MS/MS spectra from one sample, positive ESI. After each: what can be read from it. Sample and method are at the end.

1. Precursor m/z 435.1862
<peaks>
(435.1875;100.0) C23H28N2NaO5+ (precursor)
(351.1341;2.9)
(306.0977;1.7)
(284.1281;1.8) C17H18NO3+
(282.1097;2.3)
(261.1516;2.3)
(243.1452;29.5)
(221.1616;4.2)
(176.0665;4.4) C8H11NNaO2+
(149.0094;1.7)
(138.0903;5.9) C8H12NO+
</peaks>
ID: Ion formula probably C23H28N2NaO5+. This ion alone may not settle the call. Retention time: 5.8 min.

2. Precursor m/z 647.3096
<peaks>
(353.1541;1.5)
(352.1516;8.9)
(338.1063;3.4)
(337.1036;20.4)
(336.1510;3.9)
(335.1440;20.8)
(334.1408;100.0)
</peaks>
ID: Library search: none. Candidate ion formulas, none certain: C27H51O17+ (100% of fragment height). Retention time: 6.5 min.

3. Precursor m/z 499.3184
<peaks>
(499.3216;2.1)
(445.2639;1.7)
(444.2560;15.4)
(443.2529;100.0) C21H41NaO6P+ (loss of C4H8)
(379.6958;1.7)
(379.1912;2.3)
(350.1618;1.3)
(349.6555;3.5)
(259.0684;2.3)
(231.0599;2.9)
(230.0340;2.3)
(212.0489;3.6)
(211.0292;1.5)
(146.9794;8.7) C2H5NaO4P+
(104.1071;1.7)
(86.0959;2.4)
</peaks>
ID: Ion formula probably C25H49NaO6P+. This ion alone may not settle the call. Retention time: 7.3 min.

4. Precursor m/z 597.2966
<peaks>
(597.3006;8.9)
(513.2085;30.9)
(512.2071;75.4) C31H30NO6+ (loss of C5H11N)
(484.2131;15.9) C30H30NO5+
(427.1176;13.8) C26H19O6+
(399.1223;17.2) C25H19O5+
(345.1116;9.2) C22H17O4+
(338.1388;16.0)
(336.1595;18.1)
(310.1410;19.8) C19H20NO3+
(281.0786;7.3) C17H13O4+
(255.0648;9.7) C15H11O4+
(252.1773;11.2)
(251.1748;80.6)
(227.0691;11.8) C14H11O3+
(201.0542;8.5) C12H9O3+
(192.1012;13.8) C11H14NO2+
(167.0876;7.2)
(166.0850;100.0) C9H12NO2+
(135.0429;13.6) C8H7O2+
(112.0754;24.1) C6H10NO+
(86.0966;7.0) C5H12N+
</peaks>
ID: Ion C36H41N2O6+, likely [M+H]+ of C36H40N2O6; structure open. Likely class: Benzodioxoles. Retention time: 7.6 min.
Candidates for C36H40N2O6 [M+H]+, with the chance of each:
- O=C(C1C(C=CC=Cc2ccc3c(c2)OCO3)C(C=Cc2ccc3c(c2)OCO3)C1C(=O)N1CCCCC1)N1CCCCC1 0.30
- not listed 0.70

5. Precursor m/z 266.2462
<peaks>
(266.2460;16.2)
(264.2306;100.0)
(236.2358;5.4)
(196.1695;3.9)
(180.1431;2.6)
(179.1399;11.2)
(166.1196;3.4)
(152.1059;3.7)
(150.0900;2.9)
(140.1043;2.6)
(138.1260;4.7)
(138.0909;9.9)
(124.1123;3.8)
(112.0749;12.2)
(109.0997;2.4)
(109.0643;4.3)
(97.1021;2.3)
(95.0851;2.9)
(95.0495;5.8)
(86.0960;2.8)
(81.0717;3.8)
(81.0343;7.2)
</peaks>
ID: Ion formula probably C17H32NO+. Retention time: 7.9 min.

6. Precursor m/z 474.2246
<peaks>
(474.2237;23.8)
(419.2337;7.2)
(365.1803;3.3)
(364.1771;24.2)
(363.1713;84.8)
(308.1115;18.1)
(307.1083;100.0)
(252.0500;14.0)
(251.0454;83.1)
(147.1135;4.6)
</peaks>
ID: Ion formula probably C27H33NNaO5+. This ion alone may not settle the call. Retention time: 8.2 min.

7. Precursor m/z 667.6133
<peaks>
(336.3152;2.3)
(335.3131;22.9)
(334.3094;100.0) C22H40NO+
(332.2940;16.0) C22H38NO+
</peaks>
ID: Tentatively the lipid FA 18:2 amide of pyrrolidine (C22H39NO, [2M+H]+). This ion alone may not settle the call. Retention time: 9.1 min.

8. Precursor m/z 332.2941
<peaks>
(332.2934;100.0) C22H38NO+ (precursor)
(304.2988;1.9) C21H38N+ (loss of CO)
(261.2172;1.5) C18H29O+ (loss of C4H9N)
(166.1199;1.3) C10H16NO+
(165.1107;1.3)
(154.1232;1.4) C9H16NO+
(152.1068;4.2) C9H14NO+
(138.0912;1.4) C8H12NO+
(136.1113;1.5) C9H14N+
(136.0745;1.3) C8H10NO+
(135.1159;1.8) C10H15+
(131.0832;1.3) C10H11+
(126.0899;2.0) C7H12NO+
(124.0744;3.8) C7H10NO+
(110.0963;1.7) C7H12N+
(109.1012;2.3) C8H13+
(98.0593;10.5) C5H8NO+
(95.0851;2.1) C7H11+
(81.0704;1.8) C6H9+
(81.0337;3.2) C5H5O+
(79.0545;1.9) C6H7+
(72.0809;1.3) C4H10N+
</peaks>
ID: Probably FA 18:3 amide of pyrrolidine, C22H37NO, as [M+H]+. Retention time: 9.1 min.

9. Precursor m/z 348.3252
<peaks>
(348.3246;100.0) C23H42NO+ (precursor)
(346.3147;4.4)
(261.2253;4.7)
(168.1374;6.7) C10H18NO+
(142.1209;4.1) C8H16NO+
(135.0792;4.6) C9H11O+
(109.1018;10.9) C8H13+
(98.0589;5.3) C5H8NO+
(95.0861;6.5) C7H11+
(81.0699;8.2) C6H9+
(81.0347;4.6) C5H5O+
(79.0562;6.1)
</peaks>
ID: Ion formula probably C23H42NO+. Retention time: 9.3 min.

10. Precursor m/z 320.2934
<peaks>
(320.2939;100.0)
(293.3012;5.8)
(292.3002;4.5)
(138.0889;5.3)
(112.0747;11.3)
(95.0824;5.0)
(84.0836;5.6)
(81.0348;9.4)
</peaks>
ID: Ion formula probably C19H39NNaO+. This ion alone may not settle the call. Retention time: 9.3 min.

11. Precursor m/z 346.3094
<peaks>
(346.3092;100.0) C23H40NO+ (precursor)
(318.3104;2.9) C22H40N+ (loss of CO)
(261.2213;2.1) C18H29O+ (loss of C5H11N)
(180.1387;1.3) C11H18NO+
(178.1209;2.5) C11H16NO+
(166.1211;2.0) C10H16NO+
(164.1065;1.2) C10H14NO+
(152.1066;2.7) C9H14NO+
(138.0892;3.3) C8H12NO+
(136.1216;1.0)
(135.1147;1.5) C10H15+
(134.0927;1.1)
(131.0851;1.2) C10H11+
(124.1117;2.6) C8H14N+
(112.0753;11.2) C6H10NO+
(109.0982;1.2)
(95.0843;3.0) C7H11+
(93.0688;1.3) C7H9+
(86.0965;4.8) C5H12N+
(81.0720;1.8)
(81.0350;1.6)
(69.0708;2.0) C5H9+
</peaks>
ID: Ion C23H40NO+, likely [M+H]+ of C23H39NO; structure open. Likely class: Piperidines. Retention time: 9.4 min.

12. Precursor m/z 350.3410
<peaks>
(350.3412;100.0) C23H44NO+ (precursor)
(348.3250;0.9)
(308.2913;0.7) C20H38NO+ (loss of C3H6)
(294.2792;1.2) C19H36NO+ (loss of C4H8)
(281.2631;0.6)
(266.2426;1.0)
(252.2332;1.7) C16H30NO+ (loss of C7H14)
(238.2128;0.6) C15H28NO+
(224.2007;1.0) C14H26NO+
(210.1844;1.2) C13H24NO+
(196.1683;1.4) C12H22NO+
(182.1522;2.2) C11H20NO+
(168.1379;2.1) C10H18NO+
(156.1385;0.6) C9H18NO+
(154.1217;3.4) C9H16NO+
(142.1203;0.7) C8H16NO+
(140.1033;1.6)
(113.0784;0.8)
(112.0744;13.5) C6H10NO+
(87.0990;0.6)
(86.0960;5.3) C5H12N+
(69.0698;1.5) C5H9+
</peaks>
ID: Probably FA 18:1 amide of piperidine, C23H43NO, as [M+H]+. Retention time: 9.8 min.

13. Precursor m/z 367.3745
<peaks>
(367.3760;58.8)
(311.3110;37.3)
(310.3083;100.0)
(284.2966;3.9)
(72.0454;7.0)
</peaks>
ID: Ion formula probably C24H48NO+. What was isolated is the M+1 isotope of that ion. Retention time: 10.2 min.

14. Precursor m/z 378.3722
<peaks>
(378.3726;100.0) C25H48NO+ (precursor)
(376.3603;0.8)
(336.3304;0.7)
(322.3135;1.0)
(310.3078;0.9) C20H40NO+ (loss of C5H8)
(308.2918;1.0) C20H38NO+ (loss of C5H10)
(294.2787;0.9) C19H36NO+ (loss of C6H12)
(280.2625;0.7) C18H34NO+ (loss of C7H14)
(266.2479;0.8) C17H32NO+
(224.1991;0.9) C14H26NO+
(210.1858;1.0) C13H24NO+
(196.1664;1.1) C12H22NO+
(182.1525;1.4) C11H20NO+
(168.1363;1.5) C10H18NO+
(154.1222;3.9) C9H16NO+
(140.1096;2.0)
(113.0782;0.9)
(112.0747;11.9) C6H10NO+
(86.0963;4.4) C5H12N+
(83.0849;0.6) C6H11+
(69.0696;0.6) C5H9+
</peaks>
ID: Tentatively the lipid FA 20:1 amide of piperidine (C25H47NO, [M+H]+). Retention time: 10.4 min.

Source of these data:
Source given for the study: food metagenome
MS platform: maXis
Study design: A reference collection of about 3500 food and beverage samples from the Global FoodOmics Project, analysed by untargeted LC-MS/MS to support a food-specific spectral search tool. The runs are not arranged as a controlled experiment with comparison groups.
Extract: ethanol
Method: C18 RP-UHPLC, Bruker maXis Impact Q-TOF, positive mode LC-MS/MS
Material: food and beverage
Study: Global Foodomics dataset 3500
Repository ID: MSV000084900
